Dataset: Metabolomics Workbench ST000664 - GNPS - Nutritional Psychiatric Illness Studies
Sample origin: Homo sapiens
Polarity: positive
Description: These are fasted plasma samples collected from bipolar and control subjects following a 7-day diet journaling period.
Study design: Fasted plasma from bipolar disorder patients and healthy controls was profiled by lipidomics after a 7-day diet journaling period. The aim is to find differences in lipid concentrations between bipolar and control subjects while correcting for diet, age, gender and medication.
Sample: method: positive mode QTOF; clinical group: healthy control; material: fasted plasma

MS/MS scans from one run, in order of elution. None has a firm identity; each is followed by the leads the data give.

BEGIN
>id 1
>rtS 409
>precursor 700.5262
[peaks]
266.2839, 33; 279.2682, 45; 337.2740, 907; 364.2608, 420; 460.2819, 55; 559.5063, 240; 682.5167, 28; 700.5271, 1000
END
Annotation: Tentatively the lipid PE O-34:3 (C39H74NO7P, [M+H]+).
Peak assignments: 279.2682: C19H35O+ | 337.2740: C21H37O3+ | 364.2608: C18H39NO4P+ | 460.2819: C23H43NO6P+ | 559.5063: C37H67O3+ | 700.5271: precursor

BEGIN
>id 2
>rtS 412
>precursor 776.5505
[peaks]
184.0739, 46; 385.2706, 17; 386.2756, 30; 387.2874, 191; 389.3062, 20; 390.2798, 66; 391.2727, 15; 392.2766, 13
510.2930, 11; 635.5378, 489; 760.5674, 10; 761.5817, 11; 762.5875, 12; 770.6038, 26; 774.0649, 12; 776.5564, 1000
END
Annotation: Composition C45H79NO7P+; not identified further.

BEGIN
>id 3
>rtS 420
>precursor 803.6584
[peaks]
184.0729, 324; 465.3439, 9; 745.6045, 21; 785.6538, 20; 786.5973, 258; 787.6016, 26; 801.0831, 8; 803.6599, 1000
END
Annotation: Ion C45H92N2O7P+, likely [M+H]+ of C45H91N2O7P; structure open.
Peak assignments: 184.0729: C5H15NO4P+ | 785.6538: C45H90N2O6P+ loss of H2O | 803.6599: precursor

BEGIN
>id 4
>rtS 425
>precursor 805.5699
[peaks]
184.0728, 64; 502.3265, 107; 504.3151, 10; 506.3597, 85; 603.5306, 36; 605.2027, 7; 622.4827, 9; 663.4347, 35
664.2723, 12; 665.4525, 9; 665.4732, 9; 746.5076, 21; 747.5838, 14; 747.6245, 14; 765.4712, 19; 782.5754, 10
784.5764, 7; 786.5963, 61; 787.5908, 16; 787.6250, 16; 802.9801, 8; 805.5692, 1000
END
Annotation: Best ion formula, uncertain: C42H82N2O10P+. Another ion of the same compound would help confirm this.
Peak assignments: 184.0728: C5H15NO4P+ | 506.3597: C26H53NO6P+ | 663.4347: C33H64N2O9P+ | 665.4525: C33H66N2O9P+ | 665.4732: C35H70O9P+ | 746.5076: C40H75O10P+• | 805.5692: precursor

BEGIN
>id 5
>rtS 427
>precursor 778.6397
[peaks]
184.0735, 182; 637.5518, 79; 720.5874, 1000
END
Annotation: Tentatively the lipid SM 37:1;O3 (C42H85N2O7P, [M+NH4]+).
Peak assignments: 184.0735: C5H15NO4P+ | 637.5518: C36H78O6P+ | 720.5874: C40H83NO7P+ loss of C2H6N2

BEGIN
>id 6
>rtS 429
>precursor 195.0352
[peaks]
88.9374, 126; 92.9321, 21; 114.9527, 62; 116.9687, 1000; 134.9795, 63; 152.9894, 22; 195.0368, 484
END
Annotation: Reads as inorganic or metal-containing ion.

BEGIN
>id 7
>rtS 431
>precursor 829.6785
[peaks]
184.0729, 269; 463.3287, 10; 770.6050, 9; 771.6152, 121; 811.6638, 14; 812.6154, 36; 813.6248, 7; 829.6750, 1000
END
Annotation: Best ion formula, uncertain: C47H94N2O7P+.
Peak assignments: 184.0729: C5H15NO4P+ | 829.6750: precursor

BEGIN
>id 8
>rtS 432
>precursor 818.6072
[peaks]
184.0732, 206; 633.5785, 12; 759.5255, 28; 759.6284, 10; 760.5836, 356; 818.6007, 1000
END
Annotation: Best ion formula, uncertain: C48H85NO7P+. A better scan would help confirm this.

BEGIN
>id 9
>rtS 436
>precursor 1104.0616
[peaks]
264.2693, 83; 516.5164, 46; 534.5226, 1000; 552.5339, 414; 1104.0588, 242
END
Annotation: Best ion formula, uncertain: C70H139N2O6+. Much of the strong signal is not assigned to this ion.

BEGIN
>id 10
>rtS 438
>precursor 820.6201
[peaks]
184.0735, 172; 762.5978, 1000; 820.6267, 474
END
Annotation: Best ion formula, uncertain: C48H87NO7P+. A better scan would help confirm this.

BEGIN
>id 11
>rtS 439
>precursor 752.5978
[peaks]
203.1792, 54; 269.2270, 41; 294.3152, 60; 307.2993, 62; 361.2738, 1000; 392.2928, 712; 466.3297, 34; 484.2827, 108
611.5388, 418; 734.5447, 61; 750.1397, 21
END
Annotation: Ranked ion formulas (unconfirmed): C44H82NO8+, score 0.14.

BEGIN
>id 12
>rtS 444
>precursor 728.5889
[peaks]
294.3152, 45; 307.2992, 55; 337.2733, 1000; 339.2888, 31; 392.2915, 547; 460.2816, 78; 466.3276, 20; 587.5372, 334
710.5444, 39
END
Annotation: Ranked ion formulas (unconfirmed): C42H83NO6P+, score 0.30.

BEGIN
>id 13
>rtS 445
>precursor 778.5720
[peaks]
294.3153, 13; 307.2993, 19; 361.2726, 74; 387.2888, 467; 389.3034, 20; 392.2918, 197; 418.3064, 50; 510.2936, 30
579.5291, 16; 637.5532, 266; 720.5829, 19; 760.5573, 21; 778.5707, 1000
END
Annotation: Tentatively the lipid PE O-40:6 (C45H80NO7P, [M+H]+).
Peak assignments: 361.2726: C23H37O3+ | 387.2888: C25H39O3+ | 389.3034: C25H41O3+ | 392.2918: C20H43NO4P+ | 418.3064: C22H45NO4P+ | 778.5707: precursor

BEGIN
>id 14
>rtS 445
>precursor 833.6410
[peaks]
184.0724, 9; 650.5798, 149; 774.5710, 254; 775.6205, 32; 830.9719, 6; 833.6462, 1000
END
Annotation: Composition C47H91N2NaO6P+; not identified further.

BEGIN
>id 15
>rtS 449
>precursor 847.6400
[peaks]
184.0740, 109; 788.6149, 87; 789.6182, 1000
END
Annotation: Tentatively the lipid PC O-42:7 (C50H88NO7P, [M+H]+). What was isolated is the M+1 isotope of that ion.

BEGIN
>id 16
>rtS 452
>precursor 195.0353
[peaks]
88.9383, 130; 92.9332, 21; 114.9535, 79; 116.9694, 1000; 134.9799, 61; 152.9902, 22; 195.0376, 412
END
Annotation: Reads as inorganic or metal-containing ion.

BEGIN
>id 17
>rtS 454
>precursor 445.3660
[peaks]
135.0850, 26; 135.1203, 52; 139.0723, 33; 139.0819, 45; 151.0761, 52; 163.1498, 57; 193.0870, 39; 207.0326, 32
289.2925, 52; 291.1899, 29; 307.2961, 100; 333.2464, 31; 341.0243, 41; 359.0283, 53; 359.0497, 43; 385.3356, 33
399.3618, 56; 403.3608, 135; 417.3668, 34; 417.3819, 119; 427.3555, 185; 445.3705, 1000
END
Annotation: Best ion formula, uncertain: C29H49O3+.

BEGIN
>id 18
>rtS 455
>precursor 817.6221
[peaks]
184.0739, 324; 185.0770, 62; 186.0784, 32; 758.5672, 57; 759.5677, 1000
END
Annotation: Best ion formula, uncertain: C48H86N2O6P+. A better scan would help confirm this.
Peak assignments: 184.0739: C5H15NO4P+ | 759.5677: C46H80O6P+ loss of C2H6N2

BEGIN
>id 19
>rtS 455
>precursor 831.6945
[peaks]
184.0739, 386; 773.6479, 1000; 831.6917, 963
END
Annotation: Best ion formula, uncertain: C48H97NO7P+. What was isolated is the M+1 isotope of that ion.

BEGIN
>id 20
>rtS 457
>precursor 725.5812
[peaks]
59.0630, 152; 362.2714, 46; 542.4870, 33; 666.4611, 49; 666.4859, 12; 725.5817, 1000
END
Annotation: Best ion formula, uncertain: C45H77N2O5+. Another ion of the same compound would help confirm this.

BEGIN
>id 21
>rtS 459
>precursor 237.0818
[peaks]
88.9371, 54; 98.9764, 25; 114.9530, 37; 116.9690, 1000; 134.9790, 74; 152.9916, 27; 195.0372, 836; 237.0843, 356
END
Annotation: Likely calcium adduct ion: CaC8H21O3S+.

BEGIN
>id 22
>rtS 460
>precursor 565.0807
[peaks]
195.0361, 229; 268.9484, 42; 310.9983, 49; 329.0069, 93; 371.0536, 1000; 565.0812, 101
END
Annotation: Ranked ion formulas (unconfirmed): C16H27N2O16P2+, score 0.19.
